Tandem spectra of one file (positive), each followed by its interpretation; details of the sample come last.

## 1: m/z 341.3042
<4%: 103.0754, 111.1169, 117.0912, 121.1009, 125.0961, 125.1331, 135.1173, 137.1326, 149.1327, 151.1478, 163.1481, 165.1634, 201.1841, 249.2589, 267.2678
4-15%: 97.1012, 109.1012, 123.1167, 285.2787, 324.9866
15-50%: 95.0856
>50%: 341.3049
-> Probably MG 18:0, C21H42O4, as [M+H-H2O]+. Confidence 0.82. Elutes at 3644 s.
Fragment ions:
- 95.0856 = C7H11+
- 97.1012 = C7H13+
- 103.0754 = C5H11O2+
- 109.1012 = C8H13+
- 111.1169 = C8H15+
- 117.0912 = C6H13O2+
- 121.1009 = C9H13+
- 123.1167 = C9H15+
- 125.0961 = C8H13O+
- 135.1173 = C10H15+
- 137.1326 = C10H17+
- 149.1327 = C11H17+
- 151.1478 = C11H19+
- 201.1841 = C12H25O2+
- 249.2589 = C18H33+ loss of C3H8O3
- 267.2678 = C18H35O+ loss of C3H6O2
- 285.2787 = C18H37O2+ loss of C3H4O
- 341.3049 = C21H41O3+ precursor

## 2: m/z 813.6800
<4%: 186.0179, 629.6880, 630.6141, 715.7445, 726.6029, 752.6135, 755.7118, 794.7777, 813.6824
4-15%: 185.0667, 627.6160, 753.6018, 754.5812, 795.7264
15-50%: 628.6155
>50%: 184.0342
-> Ion formula probably C47H94N2O6P+. Another ion of the same compound would help confirm this. Much of the strong signal is not assigned to this ion. Elutes at 3628 s.

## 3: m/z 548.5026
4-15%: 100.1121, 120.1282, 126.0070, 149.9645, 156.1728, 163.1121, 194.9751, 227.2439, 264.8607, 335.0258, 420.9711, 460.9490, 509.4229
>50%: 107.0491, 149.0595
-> Likely Irganox 1076, CCCCCCCCCCCCCCCCCCOC(=O)CCc1cc(C(C)(C)C)c(O)c(C(C)(C)C)c1 or a close isomer (C35H62O3, [M+NH4]+). Confidence 0.85. Elutes at 3652 s.
Fragment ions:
- 107.0491 = C7H7O+
- 149.0595 = C9H9O2+
- 163.1121 = C11H15O+
Structure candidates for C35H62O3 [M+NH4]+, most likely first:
- 45% Irganox 1076, CCCCCCCCCCCCCCCCCCOC(=O)CCc1cc(C(C)(C)C)c(O)c(C(C)(C)C)c1
- 55% other

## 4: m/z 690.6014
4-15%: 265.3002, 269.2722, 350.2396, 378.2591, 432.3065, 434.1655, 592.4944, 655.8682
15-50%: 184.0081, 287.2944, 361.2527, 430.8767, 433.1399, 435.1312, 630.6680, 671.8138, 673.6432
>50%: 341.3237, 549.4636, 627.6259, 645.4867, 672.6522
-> Ion formula probably C43H80NO5+. This scan alone may not settle the call. Much of the strong signal is not assigned to this ion. Elutes at 3625 s.

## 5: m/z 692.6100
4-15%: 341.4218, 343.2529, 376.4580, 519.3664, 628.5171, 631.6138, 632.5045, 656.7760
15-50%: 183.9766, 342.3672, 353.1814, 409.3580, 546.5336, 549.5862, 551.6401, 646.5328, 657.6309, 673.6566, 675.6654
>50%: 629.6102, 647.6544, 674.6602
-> Reads as inorganic or metal-containing ion. Confidence 0.65. Elutes at 3636 s.

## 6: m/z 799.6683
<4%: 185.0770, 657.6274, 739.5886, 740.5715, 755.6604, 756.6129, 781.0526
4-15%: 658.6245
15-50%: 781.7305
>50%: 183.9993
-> Ion formula probably C46H92N2O6P+. This scan alone may not settle the call. Elutes at 3673 s.

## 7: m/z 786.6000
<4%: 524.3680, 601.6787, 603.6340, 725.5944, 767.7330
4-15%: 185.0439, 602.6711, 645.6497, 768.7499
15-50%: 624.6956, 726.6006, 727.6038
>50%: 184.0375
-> Ion formula probably C44H85NO8P+. Class: Glycerophospholipids. Confidence 0.64. Elutes at 3673 s.
Fragment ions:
- 184.0375 = C4H11NO5P+
- 185.0439 = C8H9O5+

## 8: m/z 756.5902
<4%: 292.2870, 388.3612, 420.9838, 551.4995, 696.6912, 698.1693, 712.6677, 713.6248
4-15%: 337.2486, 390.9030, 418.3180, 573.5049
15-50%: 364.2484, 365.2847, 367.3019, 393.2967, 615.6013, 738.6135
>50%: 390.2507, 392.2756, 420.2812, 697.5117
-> Ion formula probably C43H83NO7P+. This scan alone may not settle the call. Elutes at 3664 s.

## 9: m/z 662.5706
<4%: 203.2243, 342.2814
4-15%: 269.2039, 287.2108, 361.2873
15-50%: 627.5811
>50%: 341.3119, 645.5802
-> Ion formula probably C41H76NO5+. This scan alone may not settle the call. Much of the strong signal is not assigned to this ion. Elutes at 3646 s.

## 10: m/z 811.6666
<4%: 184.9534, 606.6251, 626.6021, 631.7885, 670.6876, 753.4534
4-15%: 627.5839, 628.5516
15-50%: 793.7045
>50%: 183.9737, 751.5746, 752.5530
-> Ion formula probably C45H93N2NaO6P+. This scan alone may not settle the call. Much of the strong signal is not assigned to this ion. Elutes at 3618 s.

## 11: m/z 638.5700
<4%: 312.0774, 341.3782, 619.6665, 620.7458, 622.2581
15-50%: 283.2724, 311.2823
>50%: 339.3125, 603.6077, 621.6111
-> The ion is C39H76NO5+. This scan alone may not settle the call. Much of the strong signal is not assigned to this ion. Elutes at 3618 s.

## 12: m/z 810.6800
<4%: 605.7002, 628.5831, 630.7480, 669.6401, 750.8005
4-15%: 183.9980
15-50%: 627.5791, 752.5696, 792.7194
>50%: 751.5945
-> Ion formula probably C48H92NO8+. This scan alone may not settle the call. Elutes at 3618 s.

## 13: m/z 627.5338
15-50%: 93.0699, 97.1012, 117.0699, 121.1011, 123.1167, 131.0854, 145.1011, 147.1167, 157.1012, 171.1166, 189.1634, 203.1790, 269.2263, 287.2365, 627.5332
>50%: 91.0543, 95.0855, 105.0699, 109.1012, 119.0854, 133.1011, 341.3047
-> Ion formula probably C41H71O4+. Elutes at 3632 s.
Fragment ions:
- 91.0543 = C7H7+
- 93.0699 = C7H9+
- 95.0855 = C7H11+
- 97.1012 = C7H13+
- 105.0699 = C8H9+
- 109.1012 = C8H13+
- 117.0699 = C9H9+
- 119.0854 = C9H11+
- 121.1011 = C9H13+
- 123.1167 = C9H15+
- 131.0854 = C10H11+
- 133.1011 = C10H13+
- 145.1011 = C11H13+
- 147.1167 = C11H15+
- 157.1012 = C12H13+
- 171.1166 = C13H15+
- 189.1634 = C14H21+
- 203.1790 = C15H23+
- 269.2263 = C20H29+
- 287.2365 = C20H31O+
- 341.3047 = C21H41O3+
- 627.5332 = C41H71O4+ precursor

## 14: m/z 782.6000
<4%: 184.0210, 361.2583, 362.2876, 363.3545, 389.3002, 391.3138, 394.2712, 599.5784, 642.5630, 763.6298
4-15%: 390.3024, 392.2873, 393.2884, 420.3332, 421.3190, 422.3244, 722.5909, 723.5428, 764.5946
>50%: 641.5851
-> Probably PE O-40:4, C45H84NO7P, as [M+H]+. This scan alone may not settle the call. Confidence 0.85. Elutes at 3629 s.
Fragment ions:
- 421.3190 = C25H43NO4+•
- 641.5851 = C43H77O3+
- 764.5946 = C45H83NO6P+ loss of H2O

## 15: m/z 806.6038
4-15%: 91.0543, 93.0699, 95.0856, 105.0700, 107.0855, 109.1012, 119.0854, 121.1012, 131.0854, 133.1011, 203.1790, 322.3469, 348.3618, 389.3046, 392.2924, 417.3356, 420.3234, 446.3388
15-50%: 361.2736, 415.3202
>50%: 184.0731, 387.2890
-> Ion formula probably C47H85NO7P+. Confidence 0.69. Elutes at 3640 s.
Fragment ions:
- 91.0543 = C7H7+
- 93.0699 = C7H9+
- 95.0856 = C7H11+
- 105.0700 = C8H9+
- 107.0855 = C8H11+
- 109.1012 = C8H13+
- 119.0854 = C9H11+
- 121.1012 = C9H13+
- 131.0854 = C10H11+
- 133.1011 = C10H13+
- 184.0731 = C5H15NO4P+
- 203.1790 = C15H23+
- 322.3469 = C22H44N+
- 348.3618 = C24H46N+
- 361.2736 = C23H37O3+
- 387.2890 = C25H39O3+
- 389.3046 = C25H41O3+
- 392.2924 = C20H43NO4P+
- 415.3202 = C27H43O3+
- 417.3356 = C27H45O3+
- 420.3234 = C22H47NO4P+
- 446.3388 = C24H49NO4P+

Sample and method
Sample origin: Mus musculus
Mass spectrometer: LTQ Orbitrap Velos
Preparation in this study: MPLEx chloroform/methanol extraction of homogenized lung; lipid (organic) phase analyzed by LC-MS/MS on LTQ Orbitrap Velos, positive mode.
Sample: time: 1 days; treatment: mock infection (PBS); method: lipidomics LC-MS/MS positive mode, LTQ Orbitrap Velos; material: lung
Project: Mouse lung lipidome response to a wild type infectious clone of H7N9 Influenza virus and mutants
